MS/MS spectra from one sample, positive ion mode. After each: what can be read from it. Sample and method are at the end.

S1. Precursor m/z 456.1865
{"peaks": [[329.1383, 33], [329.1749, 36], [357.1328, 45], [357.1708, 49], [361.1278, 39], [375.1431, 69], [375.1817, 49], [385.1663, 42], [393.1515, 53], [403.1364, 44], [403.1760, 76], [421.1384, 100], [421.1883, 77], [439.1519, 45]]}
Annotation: Likely metal adduct ion. Retention 341 s.

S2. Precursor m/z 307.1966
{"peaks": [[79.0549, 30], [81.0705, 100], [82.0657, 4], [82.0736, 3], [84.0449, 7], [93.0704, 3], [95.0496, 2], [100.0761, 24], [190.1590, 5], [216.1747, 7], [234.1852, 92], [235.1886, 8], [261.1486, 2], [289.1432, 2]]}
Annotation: Small ions: 100.0761 C5H10NO+, 84.0449 C4H6NO+, 81.0705 C6H9+, 79.0549 C6H7+. No formula scored well. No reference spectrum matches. Retention 381 s.

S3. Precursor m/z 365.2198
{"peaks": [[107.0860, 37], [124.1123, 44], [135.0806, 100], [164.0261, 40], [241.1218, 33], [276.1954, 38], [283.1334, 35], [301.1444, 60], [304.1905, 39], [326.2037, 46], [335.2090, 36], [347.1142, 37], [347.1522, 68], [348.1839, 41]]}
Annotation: Reads as calcium adduct ion (CaC14H35N3O5+). Retention 283 s.

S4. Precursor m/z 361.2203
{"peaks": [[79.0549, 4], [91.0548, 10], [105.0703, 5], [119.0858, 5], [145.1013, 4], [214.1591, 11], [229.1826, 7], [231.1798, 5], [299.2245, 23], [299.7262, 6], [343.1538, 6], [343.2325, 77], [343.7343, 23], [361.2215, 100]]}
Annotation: Small ions: 119.0858 C9H11+, 105.0703 C8H9+, 91.0548 C7H7+, 79.0549 C6H7+. No formula scored well. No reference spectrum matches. Retention 446 s.

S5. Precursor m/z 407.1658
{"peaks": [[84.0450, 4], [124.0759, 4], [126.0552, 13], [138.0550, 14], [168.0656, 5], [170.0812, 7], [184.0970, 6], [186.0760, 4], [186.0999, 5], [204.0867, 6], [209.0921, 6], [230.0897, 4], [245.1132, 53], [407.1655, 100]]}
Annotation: Tentative composition C16H27N2O10+. Retention 50 s.
Candidates, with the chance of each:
  0.25 NAGOS-2, CC(=O)NC1C(O)OC(CO)C(OC2OC(CO)C(O)C(O)C2NC(C)=O)C1O as [M+H-H2O]+
  0.16 CC(=O)NC1C(OC2C(CO)OC3OC(C)=NC3C2O)OC(CO)C(O)C1O as [M+H]+
  0.08 CC(=O)NC1C(OC2C(CO)OC3N=C(C)OC3C2O)OC(CO)C(O)C1O as [M+H]+
  0.06 CC(=O)NC1C(O)OC(COC2OC(CO)C(O)C(O)C2NC(C)=O)C(O)C1O as [M+H-H2O]+
  0.04 CC(=O)NC1C(OC2C3COC(O3)C(NC(C)=O)C2O)OC(CO)C(O)C1O as [M+H]+
  0.41 something else
Assigned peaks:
  407.1655 = C16H27N2O10+ (precursor)
  245.1132 = C10H17N2O5+
  209.0921 = C10H13N2O3+
  204.0867 = C8H14NO5+
  186.0760 = C8H12NO4+
  184.0970 = C9H14NO3+
  170.0812 = C8H12NO3+
  168.0656 = C8H10NO3+
  138.0550 = C7H8NO2+
  126.0552 = C6H8NO2+
  124.0759 = C7H10NO+
  84.0450 = C4H6NO+

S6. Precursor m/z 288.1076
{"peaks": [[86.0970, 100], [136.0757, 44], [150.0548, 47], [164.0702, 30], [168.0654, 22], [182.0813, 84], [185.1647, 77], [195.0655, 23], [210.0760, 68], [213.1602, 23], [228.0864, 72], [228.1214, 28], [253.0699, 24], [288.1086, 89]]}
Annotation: C12H18NO7+; most likely C12H17NO7 as [M+H]+. No structure assigned. Retention 98 s.
Assigned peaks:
  288.1086 = C12H18NO7+ (precursor)
  210.0760 = C10H12NO4+ loss of C2H6O3
  195.0655 = C10H11O4+ loss of C2H7NO3
  182.0813 = C9H12NO3+
  168.0654 = C8H10NO3+
  164.0702 = C9H10NO2+
  150.0548 = C8H8NO2+
  136.0757 = C8H10NO+
  86.0970 = C5H12N+

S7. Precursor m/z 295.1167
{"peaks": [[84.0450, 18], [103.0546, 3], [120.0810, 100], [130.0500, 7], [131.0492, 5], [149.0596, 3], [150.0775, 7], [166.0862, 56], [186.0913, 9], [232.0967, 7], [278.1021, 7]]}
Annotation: Small ions: 150.0775 C6H8N5+, 131.0492 C9H7O+, 130.0500 C5H8NO3+, 120.0810 C8H10N+, 84.0450 C4H6NO+. No formula scored well. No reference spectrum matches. Retention 183 s.

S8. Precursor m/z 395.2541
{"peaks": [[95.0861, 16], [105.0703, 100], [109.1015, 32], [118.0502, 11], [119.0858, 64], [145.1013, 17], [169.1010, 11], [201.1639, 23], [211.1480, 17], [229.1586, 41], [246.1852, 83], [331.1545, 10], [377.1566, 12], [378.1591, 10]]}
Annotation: Tentative composition C21H35N2O5+. This ion alone may not settle the call. Retention 377 s.
Assigned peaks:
  246.1852 = C16H24NO+
  229.1586 = C16H21O+
  211.1480 = C16H19+
  201.1639 = C15H21+
  169.1010 = C13H13+
  119.0858 = C9H11+
  118.0502 = C4H8NO3+
  109.1015 = C8H13+
  105.0703 = C8H9+
  95.0861 = C7H11+

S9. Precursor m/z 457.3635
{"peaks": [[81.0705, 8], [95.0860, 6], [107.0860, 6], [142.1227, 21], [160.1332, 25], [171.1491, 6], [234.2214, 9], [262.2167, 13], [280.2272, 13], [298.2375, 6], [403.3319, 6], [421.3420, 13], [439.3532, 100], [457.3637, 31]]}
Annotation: C25H49N2O5+; most likely C25H48N2O5 as [M+H]+. No structure assigned. Retention 399 s.
Assigned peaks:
  457.3637 = C25H49N2O5+ (precursor)
  439.3532 = C25H47N2O4+ loss of H2O
  280.2272 = C17H30NO2+
  171.1491 = C9H19N2O+
  160.1332 = C8H18NO2+
  142.1227 = C8H16NO+
  107.0860 = C8H11+
  95.0860 = C7H11+
  81.0705 = C6H9+

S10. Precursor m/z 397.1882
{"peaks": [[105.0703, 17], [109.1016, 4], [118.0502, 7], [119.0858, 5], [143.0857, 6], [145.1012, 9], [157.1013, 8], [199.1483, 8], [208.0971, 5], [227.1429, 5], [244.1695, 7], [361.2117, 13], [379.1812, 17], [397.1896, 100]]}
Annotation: Neutral losses: HCl to 361.2117. Small ions: 157.1013 C12H13+, 143.0857 C11H11+, 119.0858 C9H11+, 118.0502 C4H8NO3+, 109.1016 C8H13+, 105.0703 C8H9+. No formula scored well. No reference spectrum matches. Retention 241 s.

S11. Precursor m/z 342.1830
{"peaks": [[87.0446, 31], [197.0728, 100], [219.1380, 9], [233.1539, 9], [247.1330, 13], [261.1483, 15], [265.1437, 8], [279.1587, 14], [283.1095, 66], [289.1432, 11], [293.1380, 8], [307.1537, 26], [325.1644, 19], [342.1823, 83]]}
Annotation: Neutral losses: C3H9N to 283.1095. Small ions: 87.0446 C4H7O2+. No formula scored well. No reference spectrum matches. Retention 435 s.

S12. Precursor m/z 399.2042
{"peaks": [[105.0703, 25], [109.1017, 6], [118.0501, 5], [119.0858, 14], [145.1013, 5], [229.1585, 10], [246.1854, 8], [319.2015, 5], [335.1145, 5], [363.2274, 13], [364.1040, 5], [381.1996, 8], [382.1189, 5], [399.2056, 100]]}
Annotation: Small ions: 119.0858 C9H11+, 118.0501 C4H8NO3+, 109.1017 C8H13+, 105.0703 C8H9+. No formula scored well. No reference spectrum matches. Retention 188 s.

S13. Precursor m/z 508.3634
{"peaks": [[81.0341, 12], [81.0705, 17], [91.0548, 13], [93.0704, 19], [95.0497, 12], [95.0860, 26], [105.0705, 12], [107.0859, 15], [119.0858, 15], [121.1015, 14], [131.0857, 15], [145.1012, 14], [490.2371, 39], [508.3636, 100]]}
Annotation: Ion formula C29H50NO6+; adduct and structure open. Retention 432 s.
Assigned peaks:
  508.3636 = C29H50NO6+ (precursor)
  131.0857 = C10H11+
  121.1015 = C9H13+
  119.0858 = C9H11+
  107.0859 = C8H11+
  105.0705 = C8H9+
  95.0860 = C7H11+
  95.0497 = C6H7O+
  93.0704 = C7H9+
  91.0548 = C7H7+
  81.0705 = C6H9+
  81.0341 = C5H5O+

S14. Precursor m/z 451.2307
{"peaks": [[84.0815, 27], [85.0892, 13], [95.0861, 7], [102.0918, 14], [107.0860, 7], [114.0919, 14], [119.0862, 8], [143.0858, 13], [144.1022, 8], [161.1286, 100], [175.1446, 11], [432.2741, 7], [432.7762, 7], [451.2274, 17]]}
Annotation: Small ions: 161.1286 C7H17N2O2+, 144.1022 C7H14NO2+, 143.0858 C11H11+, 119.0862 C9H11+, 114.0919 C6H12NO+, 107.0860 C8H11+, 102.0918 C5H12NO+, 95.0861 C7H11+, 84.0815 C5H10N+. No formula scored well. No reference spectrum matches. Retention 444 s.

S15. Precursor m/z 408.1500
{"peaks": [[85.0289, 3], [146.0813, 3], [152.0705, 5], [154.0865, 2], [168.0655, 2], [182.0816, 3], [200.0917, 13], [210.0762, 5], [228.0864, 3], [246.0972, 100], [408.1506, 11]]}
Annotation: C16H26NO11+; most likely C16H25NO11 as [M+H]+. No structure assigned. Retention 44 s.
Assigned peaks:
  408.1506 = C16H26NO11+ (precursor)
  246.0972 = C10H16NO6+
  210.0762 = C10H12NO4+
  200.0917 = C9H14NO4+
  152.0705 = C8H10NO2+

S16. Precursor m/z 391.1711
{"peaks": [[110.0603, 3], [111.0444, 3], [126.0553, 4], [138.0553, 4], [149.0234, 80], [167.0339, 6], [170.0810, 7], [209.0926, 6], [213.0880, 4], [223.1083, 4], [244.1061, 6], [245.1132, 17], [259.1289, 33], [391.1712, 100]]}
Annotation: C16H27N2O9+; most likely C16H26N2O9 as [M+H]+. No structure assigned. Retention 58 s.
Assigned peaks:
  391.1712 = C16H27N2O9+ (precursor)
  259.1289 = C11H19N2O5+
  245.1132 = C10H17N2O5+
  223.1083 = C11H15N2O3+
  213.0880 = C9H13N2O4+
  209.0926 = C10H13N2O3+
  170.0810 = C8H12NO3+
  167.0339 = C8H7O4+
  149.0234 = C8H5O3+
  138.0553 = C7H8NO2+
  126.0553 = C6H8NO2+
  111.0444 = C6H7O2+

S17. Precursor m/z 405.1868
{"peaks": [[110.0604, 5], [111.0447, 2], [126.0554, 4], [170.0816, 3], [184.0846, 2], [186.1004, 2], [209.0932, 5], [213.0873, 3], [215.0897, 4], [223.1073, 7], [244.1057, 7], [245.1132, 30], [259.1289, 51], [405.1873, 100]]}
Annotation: Neutral losses: C6H10O4 to 259.1289. Small ions: 170.0816 C8H12NO3+, 126.0554 C6H8NO2+, 110.0604 C6H8NO+. No formula scored well. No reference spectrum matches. Retention 57 s.

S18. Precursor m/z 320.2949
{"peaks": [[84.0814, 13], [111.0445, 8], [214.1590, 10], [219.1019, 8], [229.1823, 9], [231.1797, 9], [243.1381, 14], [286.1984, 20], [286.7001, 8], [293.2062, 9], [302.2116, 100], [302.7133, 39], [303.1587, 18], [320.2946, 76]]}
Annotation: Small ions: 111.0445 C6H7O2+, 84.0814 C5H10N+. No formula scored well. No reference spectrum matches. Retention 459 s.

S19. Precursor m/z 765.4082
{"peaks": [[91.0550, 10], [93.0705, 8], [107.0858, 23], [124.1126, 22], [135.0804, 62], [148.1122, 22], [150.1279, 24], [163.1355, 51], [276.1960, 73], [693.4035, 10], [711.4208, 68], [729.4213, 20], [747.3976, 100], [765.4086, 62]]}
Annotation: Small ions: 150.1279 C10H16N+, 148.1122 C10H14N+, 124.1126 C8H14N+, 107.0858 C8H11+, 93.0705 C7H9+, 91.0550 C7H7+. No formula scored well. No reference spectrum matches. Retention 409 s.

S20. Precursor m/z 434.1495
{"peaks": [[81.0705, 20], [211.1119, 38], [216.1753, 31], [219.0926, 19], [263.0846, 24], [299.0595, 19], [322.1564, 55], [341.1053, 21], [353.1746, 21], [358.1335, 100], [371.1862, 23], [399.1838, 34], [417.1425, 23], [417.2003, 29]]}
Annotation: Reads as calcium adduct ion (CaC17H31N2O6Cl+). Retention 404 s.

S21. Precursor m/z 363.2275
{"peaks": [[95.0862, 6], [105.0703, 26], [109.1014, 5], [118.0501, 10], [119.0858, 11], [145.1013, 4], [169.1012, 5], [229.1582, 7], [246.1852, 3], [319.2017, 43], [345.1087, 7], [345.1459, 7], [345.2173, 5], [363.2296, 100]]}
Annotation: Ion formula C20H31N2O4+; adduct and structure open. Retention 149 s.

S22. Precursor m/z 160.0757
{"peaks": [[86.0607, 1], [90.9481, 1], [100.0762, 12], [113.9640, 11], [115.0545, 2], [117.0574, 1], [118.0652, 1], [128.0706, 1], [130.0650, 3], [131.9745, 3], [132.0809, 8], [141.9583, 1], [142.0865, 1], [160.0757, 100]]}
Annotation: C10H10NO+; most likely C10H9NO as [M+H]+. No structure assigned. Retention 86 s.

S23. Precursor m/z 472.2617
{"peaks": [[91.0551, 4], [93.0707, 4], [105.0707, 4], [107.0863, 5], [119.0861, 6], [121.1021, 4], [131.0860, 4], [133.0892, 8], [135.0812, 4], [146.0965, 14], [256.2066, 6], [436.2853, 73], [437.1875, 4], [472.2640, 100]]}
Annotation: Small ions: 146.0965 C10H12N+, 135.0812 C9H11O+, 131.0860 C10H11+, 119.0861 C9H11+, 107.0863 C8H11+, 105.0707 C8H9+. No formula scored well. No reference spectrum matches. Retention 477 s.

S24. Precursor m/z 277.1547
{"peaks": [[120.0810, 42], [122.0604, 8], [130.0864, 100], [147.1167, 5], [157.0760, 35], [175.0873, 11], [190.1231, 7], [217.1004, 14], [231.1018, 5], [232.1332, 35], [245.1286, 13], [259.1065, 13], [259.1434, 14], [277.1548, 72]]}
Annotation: Tentative composition C15H21N2O3+. Retention 262 s.
Assigned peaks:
  277.1548 = C15H21N2O3+ (precursor)
  245.1286 = C14H17N2O2+ loss of CH4O
  232.1332 = C14H18NO2+ loss of CH3NO
  231.1018 = C14H15O3+ loss of CH6N2
  190.1231 = C12H16NO+ loss of C3H5NO2
  175.0873 = C10H11N2O+
  157.0760 = C10H9N2+
  147.1167 = C11H15+
  130.0864 = C6H12NO2+
  122.0604 = C7H8NO+
  120.0810 = C8H10N+

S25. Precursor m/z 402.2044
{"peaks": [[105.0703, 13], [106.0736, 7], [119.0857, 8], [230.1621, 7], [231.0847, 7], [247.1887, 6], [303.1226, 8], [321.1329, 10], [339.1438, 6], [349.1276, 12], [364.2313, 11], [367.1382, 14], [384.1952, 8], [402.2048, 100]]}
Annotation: Neutral losses: H2O to 384.1952. Small ions: 119.0857 C9H11+, 105.0703 C8H9+. No formula scored well. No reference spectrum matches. Retention 260 s.

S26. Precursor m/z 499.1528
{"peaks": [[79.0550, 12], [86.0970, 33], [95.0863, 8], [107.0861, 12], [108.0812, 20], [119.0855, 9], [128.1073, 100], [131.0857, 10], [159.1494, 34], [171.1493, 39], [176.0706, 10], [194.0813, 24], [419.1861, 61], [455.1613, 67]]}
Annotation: Small ions: 171.1493 C9H19N2O+, 159.1494 C8H19N2O+, 131.0857 C10H11+, 128.1073 C7H14NO+, 119.0855 C9H11+, 108.0812 C7H10N+, 107.0861 C8H11+, 95.0863 C7H11+, 86.0970 C5H12N+. No formula scored well. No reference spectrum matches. Retention 394 s.

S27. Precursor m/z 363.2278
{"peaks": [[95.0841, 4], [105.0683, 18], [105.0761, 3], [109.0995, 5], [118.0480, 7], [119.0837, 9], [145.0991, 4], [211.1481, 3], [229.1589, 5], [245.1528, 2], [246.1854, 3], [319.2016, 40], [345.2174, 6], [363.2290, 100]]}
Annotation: Tentative composition C20H31N2O4+. This ion alone may not settle the call. Retention 41 s.

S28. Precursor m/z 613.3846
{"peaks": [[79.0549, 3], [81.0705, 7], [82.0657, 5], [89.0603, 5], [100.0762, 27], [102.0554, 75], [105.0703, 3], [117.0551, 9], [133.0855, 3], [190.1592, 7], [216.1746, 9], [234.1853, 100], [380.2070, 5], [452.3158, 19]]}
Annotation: Tentative composition C35H53N2O7+. Retention 382 s.
Assigned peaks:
  452.3158 = C26H44O6+•
  380.2070 = C20H30NO6+
  234.1853 = C15H24NO+
  216.1746 = C15H22N+
  190.1592 = C13H20N+
  117.0551 = C5H9O3+
  102.0554 = C4H8NO2+
  100.0762 = C5H10NO+
  82.0657 = C5H8N+
  81.0705 = C6H9+

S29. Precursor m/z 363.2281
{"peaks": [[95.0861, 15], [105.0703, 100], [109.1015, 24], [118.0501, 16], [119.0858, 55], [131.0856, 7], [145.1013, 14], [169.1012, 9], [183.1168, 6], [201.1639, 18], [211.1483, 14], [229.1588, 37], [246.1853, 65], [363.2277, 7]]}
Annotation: C20H31N2O4+; most likely C20H30N2O4 as [M+H]+. No structure assigned. Retention 349 s.
Assigned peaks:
  363.2277 = C20H31N2O4+ (precursor)
  246.1853 = C16H24NO+
  229.1588 = C16H21O+
  211.1483 = C16H19+
  201.1639 = C15H21+
  183.1168 = C14H15+
  169.1012 = C13H13+
  131.0856 = C10H11+
  119.0858 = C9H11+
  118.0501 = C4H8NO3+
  109.1015 = C8H13+
  105.0703 = C8H9+
  95.0861 = C7H11+

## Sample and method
Source given for the study: environmental samples
Instrument: Q Exactive
Preparation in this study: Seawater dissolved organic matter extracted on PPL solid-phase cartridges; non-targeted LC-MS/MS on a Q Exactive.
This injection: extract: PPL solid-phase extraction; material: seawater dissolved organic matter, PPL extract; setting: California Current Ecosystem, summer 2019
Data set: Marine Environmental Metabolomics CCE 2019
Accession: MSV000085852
